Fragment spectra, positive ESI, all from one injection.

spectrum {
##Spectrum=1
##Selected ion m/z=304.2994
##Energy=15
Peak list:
123.0587,0.04; 125.0716,0.05;
126.0966,0.05; 141.1042,0.06;
144.1029,0.03; 145.0816,0.07;
148.0738,0.03; 158.9741,0.03;
174.0903,0.03; 176.0868,0.06;
189.1096,0.04; 189.9643,0.04;
191.2137,0.04; 192.1103,0.04;
192.1722,0.07; 212.2377,1.00 C14H30N+;
213.2406,0.27; 230.8885,0.04;
236.1548,0.04; 250.9876,0.03;
262.1826,0.12; 263.1287,0.03;
265.7949,0.06; 272.1550,0.07;
289.1765,0.05; 295.2062,0.05;
295.9274,0.05; 304.3018,0.97 C21H38N+ precursor
}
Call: [M]+ of C21H38N; a weak lead is Benzododecinium, CCCCCCCCCCCC[N+](C)(C)Cc1ccccc1 or something close to it. Likely class: Benzene and substituted derivatives. Estimated probability 0.56. Retention time: 492 s.
Possible structures for C21H38N [M]+ (probability): Benzododecinium, CCCCCCCCCCCC[N+](C)(C)Cc1ccccc1 (56%); something else (44%)

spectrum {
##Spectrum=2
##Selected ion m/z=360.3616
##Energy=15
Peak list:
119.0855,0.08 C9H11+; 138.0214,0.03;
146.0799,0.04; 158.0136,0.07;
161.0848,0.06; 171.1174,0.05;
187.0280,0.03; 212.1236,0.04;
214.1178,0.04; 230.1646,0.06;
246.1325,0.04; 250.1308,0.04;
259.1462,0.03; 259.9614,0.06;
268.2950,0.28; 268.3000,0.66 C18H38N+;
269.2977,0.08; 269.3036,0.20;
272.1995,0.04; 292.1184,0.05;
296.0903,0.07; 299.7564,0.03;
300.8241,0.05; 308.1393,0.04;
309.9598,0.04; 315.1421,0.04;
343.9219,0.04; 360.3608,1.00 C25H46N+ precursor
}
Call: Tentative composition C25H46N+. Likely class: Benzene and substituted derivatives. Estimated probability 0.85. Retention time: 493 s.
Possible structures for C25H46N [M]+ (probability): Cetalkonium, CCCCCCCCCCCCCCCC[N+](C)(C)Cc1ccccc1 (26%); something else (74%)

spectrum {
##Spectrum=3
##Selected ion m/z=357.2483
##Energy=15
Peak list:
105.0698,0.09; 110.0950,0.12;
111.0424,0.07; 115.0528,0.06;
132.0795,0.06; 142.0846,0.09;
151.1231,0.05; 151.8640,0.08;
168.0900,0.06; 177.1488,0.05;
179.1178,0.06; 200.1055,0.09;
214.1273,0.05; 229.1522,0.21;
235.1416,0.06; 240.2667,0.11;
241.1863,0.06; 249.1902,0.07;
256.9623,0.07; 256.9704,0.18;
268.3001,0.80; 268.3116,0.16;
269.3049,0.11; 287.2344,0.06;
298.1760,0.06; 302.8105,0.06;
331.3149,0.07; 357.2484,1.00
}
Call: Fragments with one fitting formula: 151.1231 C9H15N2+, 105.0698 C8H9+. Retention time: 493 s.

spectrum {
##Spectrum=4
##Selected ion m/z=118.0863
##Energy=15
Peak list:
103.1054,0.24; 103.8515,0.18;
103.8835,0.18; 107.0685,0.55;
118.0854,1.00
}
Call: Tentative composition C5H12NO2+. A better scan would help confirm this. Some main peaks are unassigned, so the spectrum may be mixed. Retention time: 504 s.

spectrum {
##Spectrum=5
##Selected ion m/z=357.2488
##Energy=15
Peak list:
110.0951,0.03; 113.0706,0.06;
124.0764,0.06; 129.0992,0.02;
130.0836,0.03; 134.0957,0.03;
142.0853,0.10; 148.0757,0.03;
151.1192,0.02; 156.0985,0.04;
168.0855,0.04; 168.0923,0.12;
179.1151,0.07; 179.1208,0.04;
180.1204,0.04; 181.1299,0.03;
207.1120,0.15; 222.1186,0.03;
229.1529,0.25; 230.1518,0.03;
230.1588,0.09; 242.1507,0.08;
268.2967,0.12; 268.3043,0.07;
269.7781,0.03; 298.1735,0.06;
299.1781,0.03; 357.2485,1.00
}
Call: Fragments with one fitting formula: 124.0764 C7H10NO+, 113.0706 C5H9N2O+. Retention time: 509 s.

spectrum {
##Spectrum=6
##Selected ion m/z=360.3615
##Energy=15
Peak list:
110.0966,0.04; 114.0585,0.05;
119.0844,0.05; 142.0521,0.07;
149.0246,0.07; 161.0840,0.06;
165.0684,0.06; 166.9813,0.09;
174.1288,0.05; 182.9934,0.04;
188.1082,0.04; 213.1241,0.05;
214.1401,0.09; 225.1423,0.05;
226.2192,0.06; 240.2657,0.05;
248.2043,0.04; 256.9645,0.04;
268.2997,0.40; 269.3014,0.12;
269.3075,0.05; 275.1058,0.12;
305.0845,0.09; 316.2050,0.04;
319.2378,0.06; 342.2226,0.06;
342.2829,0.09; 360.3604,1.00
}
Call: [M]+ of C25H46N; a weak lead is Cetalkonium, CCCCCCCCCCCCCCCC[N+](C)(C)Cc1ccccc1 or something close to it. Retention time: 510 s.

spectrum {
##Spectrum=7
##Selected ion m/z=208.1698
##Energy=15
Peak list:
108.0450,0.04 C6H6NO+; 131.0729,0.02;
135.0891,0.06; 136.0751,0.05 C8H10NO+;
137.0967,0.04 C9H13O+; 138.0908,0.03;
143.1814,0.02; 149.0128,0.03;
151.0979,0.03; 151.1258,0.04;
153.1404,0.06; 162.0901,0.26;
163.0955,0.07; 163.1000,0.17;
175.0836,0.02; 176.0741,0.05;
176.1082,0.19; 177.1124,0.22;
178.1222,0.27 C11H16NO+; 179.1247,0.04;
179.1508,0.04; 192.1385,0.86 C12H18NO+;
192.2161,0.03; 193.1424,0.19;
193.1478,0.32 C12H19NO+•; 194.1481,0.06;
206.1060,0.06; 208.1693,1.00 C13H22NO+ precursor
}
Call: Tentative composition C13H22NO+. Estimated probability 0.57. Retention time: 511 s.
Possible structures for C13H21NO [M+H]+ (probability): CC(C)(C)c1ccc(O)c(C(C)(C)C)n1 (in silico) (14%); something else (86%)

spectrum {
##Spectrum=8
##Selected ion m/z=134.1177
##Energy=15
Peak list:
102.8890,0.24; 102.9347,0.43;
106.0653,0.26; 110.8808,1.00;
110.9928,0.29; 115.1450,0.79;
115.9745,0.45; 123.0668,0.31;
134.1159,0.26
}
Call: Tentative composition C6H16NO2+. Some main peaks are unassigned, so the spectrum may be mixed. Retention time: 512 s.

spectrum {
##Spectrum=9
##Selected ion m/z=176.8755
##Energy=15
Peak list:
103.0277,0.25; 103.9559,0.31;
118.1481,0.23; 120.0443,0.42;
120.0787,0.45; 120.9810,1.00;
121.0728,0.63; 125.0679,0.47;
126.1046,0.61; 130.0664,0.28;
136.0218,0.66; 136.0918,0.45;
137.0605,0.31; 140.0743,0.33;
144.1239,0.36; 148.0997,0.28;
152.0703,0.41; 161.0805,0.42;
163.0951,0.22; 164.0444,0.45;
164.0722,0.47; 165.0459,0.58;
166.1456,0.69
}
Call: Unassigned. Retention time: 519 s.

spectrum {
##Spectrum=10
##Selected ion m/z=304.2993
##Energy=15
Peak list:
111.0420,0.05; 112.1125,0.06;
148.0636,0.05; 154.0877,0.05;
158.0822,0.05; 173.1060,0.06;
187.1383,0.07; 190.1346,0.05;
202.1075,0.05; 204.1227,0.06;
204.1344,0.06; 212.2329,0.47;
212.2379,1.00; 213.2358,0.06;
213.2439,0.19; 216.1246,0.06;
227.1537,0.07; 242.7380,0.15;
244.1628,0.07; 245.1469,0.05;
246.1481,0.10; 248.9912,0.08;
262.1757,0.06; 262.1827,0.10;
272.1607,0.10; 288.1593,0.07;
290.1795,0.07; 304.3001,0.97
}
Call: [M]+ of C21H38N; a weak lead is Benzododecinium, CCCCCCCCCCCC[N+](C)(C)Cc1ccccc1 or something close to it. Retention time: 525 s.

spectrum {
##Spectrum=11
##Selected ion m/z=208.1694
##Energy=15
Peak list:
105.0697,0.03 C8H9+; 108.0523,0.03;
119.0582,0.03; 136.0775,0.03;
136.1554,0.03; 138.0918,0.04 C8H12NO+;
151.0612,0.03; 153.0723,0.03;
154.0956,0.03; 162.0890,0.05;
163.1000,0.03; 164.1051,0.06;
165.1127,0.11; 168.9516,0.03;
176.1059,0.27; 177.1102,0.08;
177.1175,0.06; 178.1225,0.35 C11H16NO+;
179.1176,0.04; 192.1377,0.67 C12H18NO+;
193.1418,0.25; 193.1499,0.26;
193.1657,0.05; 193.1726,0.07;
194.1445,0.05; 194.1775,0.03;
195.1027,0.04; 208.1685,1.00 C13H22NO+ precursor
}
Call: Tentative composition C13H22NO+. Another ion of the same compound would help confirm this. Estimated probability 0.76. Retention time: 530 s.

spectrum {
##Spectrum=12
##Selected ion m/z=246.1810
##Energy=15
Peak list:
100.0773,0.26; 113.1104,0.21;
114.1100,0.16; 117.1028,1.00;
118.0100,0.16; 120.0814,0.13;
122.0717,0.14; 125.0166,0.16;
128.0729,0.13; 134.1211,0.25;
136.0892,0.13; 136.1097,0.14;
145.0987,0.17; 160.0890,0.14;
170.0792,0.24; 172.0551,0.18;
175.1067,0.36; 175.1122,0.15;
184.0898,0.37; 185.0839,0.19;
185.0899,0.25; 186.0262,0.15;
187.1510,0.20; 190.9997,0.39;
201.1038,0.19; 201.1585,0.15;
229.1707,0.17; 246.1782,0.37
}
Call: Fragments with one fitting formula: 117.1028 C5H13N2O+. Retention time: 531 s.

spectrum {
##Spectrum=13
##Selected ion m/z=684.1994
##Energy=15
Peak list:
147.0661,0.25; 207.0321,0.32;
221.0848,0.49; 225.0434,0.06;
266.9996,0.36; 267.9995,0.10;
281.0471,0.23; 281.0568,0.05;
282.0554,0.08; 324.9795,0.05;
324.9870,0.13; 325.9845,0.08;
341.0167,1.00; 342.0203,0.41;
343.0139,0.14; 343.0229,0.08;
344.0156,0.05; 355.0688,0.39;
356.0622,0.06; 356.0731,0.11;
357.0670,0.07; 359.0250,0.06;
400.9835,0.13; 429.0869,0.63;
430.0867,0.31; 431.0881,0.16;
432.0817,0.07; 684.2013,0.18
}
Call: Reads as siloxane background ion. Estimated probability 0.95. Retention time: 540 s.

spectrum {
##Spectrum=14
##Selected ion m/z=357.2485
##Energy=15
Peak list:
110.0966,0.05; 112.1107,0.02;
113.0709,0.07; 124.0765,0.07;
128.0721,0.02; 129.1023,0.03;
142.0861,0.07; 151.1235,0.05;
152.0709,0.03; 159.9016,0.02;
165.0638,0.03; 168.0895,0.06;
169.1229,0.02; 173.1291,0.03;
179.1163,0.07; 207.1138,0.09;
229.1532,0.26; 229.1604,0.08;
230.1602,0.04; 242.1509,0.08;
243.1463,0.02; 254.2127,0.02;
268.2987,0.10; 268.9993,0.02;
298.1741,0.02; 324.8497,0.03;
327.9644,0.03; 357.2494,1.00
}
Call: Fragments with one fitting formula: 151.1235 C9H15N2+, 124.0765 C7H10NO+, 113.0709 C5H9N2O+, 110.0966 C7H12N+. Retention time: 541 s.

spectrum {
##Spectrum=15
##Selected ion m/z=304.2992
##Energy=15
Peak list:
108.0456,0.04; 112.1122,0.13 C7H14N+;
116.9911,0.05; 120.0802,0.05 C8H10N+;
122.0611,0.04; 126.0525,0.04;
133.0901,0.06; 154.0908,0.04;
161.0849,0.06; 174.0848,0.06;
179.0381,0.04; 180.9593,0.05;
203.1190,0.10; 212.2372,1.00 C14H30N+;
213.2366,0.10; 213.2419,0.17;
214.1203,0.06; 219.1779,0.04;
239.1600,0.04; 250.9704,0.07;
257.1646,0.04; 262.1799,0.08;
272.1673,0.04; 283.0534,0.04;
287.0309,0.07; 293.0768,0.04;
298.1460,0.04; 304.2991,0.94 C21H38N+ precursor
}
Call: [M]+ of C21H38N; a weak lead is Benzododecinium, CCCCCCCCCCCC[N+](C)(C)Cc1ccccc1 or something close to it. Likely class: Benzene and substituted derivatives. Estimated probability 0.56. Retention time: 542 s.
Possible structures for C21H38N [M]+ (probability): Benzododecinium, CCCCCCCCCCCC[N+](C)(C)Cc1ccccc1 (56%); something else (44%)

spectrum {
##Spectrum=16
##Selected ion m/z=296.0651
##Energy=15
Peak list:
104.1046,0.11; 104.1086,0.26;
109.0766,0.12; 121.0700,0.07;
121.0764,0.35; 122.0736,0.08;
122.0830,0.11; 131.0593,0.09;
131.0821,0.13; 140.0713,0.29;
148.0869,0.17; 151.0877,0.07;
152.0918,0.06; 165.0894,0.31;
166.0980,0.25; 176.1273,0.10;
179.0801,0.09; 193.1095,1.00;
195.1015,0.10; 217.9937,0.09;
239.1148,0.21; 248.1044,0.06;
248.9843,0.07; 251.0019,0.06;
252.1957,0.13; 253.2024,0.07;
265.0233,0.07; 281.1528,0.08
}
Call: Ion formula C8H20KNO6P+; adduct and structure open. Another ion of the same compound would help confirm this. Retention time: 543 s.

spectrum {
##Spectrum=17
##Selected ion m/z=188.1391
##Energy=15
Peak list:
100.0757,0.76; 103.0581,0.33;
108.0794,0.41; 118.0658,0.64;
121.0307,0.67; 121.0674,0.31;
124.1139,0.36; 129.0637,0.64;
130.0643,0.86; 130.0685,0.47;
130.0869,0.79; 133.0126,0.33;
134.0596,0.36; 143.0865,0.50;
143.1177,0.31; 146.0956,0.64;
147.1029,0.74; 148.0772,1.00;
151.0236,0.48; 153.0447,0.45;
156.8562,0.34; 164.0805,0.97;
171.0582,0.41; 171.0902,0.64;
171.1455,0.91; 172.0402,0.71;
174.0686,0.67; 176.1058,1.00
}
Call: Precursor loses CH3NO to 143.1177. Retention time: 548 s.

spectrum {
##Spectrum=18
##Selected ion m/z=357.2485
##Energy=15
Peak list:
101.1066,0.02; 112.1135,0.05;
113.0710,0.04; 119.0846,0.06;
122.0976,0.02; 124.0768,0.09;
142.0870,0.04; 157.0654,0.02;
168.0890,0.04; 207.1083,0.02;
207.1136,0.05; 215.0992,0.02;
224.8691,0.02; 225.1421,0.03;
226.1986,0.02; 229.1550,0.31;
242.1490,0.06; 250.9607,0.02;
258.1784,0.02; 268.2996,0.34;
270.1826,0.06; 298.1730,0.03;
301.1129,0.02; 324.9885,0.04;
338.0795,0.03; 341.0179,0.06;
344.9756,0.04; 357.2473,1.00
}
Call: Fragments with one fitting formula: 142.0870 C7H12NO2+, 124.0768 C7H10NO+, 122.0976 C8H12N+, 113.0710 C5H9N2O+, 101.1066 C5H13N2+. Retention time: 559 s.

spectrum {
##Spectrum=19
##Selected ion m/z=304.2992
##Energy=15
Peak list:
124.0779,0.07; 134.1212,0.06;
151.0407,0.06; 158.0912,0.05;
162.0945,0.06; 176.1239,0.06;
181.0608,0.06; 188.1074,0.08;
201.1158,0.05; 202.0835,0.07;
203.0985,0.05; 206.1212,0.06;
206.1974,0.05; 212.2383,1.00 C14H30N+;
213.2364,0.17; 213.2412,0.13;
232.0999,0.07; 242.1190,0.05;
248.9898,0.06; 250.9665,0.05;
262.1793,0.21; 265.9869,0.06;
266.9995,0.10; 272.1603,0.13;
272.1659,0.09; 280.2118,0.05;
290.1738,0.13; 304.3006,0.83 C21H38N+ precursor
}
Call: [M]+ of C21H38N; a weak lead is Benzododecinium, CCCCCCCCCCCC[N+](C)(C)Cc1ccccc1 or something close to it. Likely class: Benzene and substituted derivatives. Estimated probability 0.56. Retention time: 560 s.
Possible structures for C21H38N [M]+ (probability): Benzododecinium, CCCCCCCCCCCC[N+](C)(C)Cc1ccccc1 (56%); something else (44%)

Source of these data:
Mass spectrometer: Waters SYNAPT G2-S
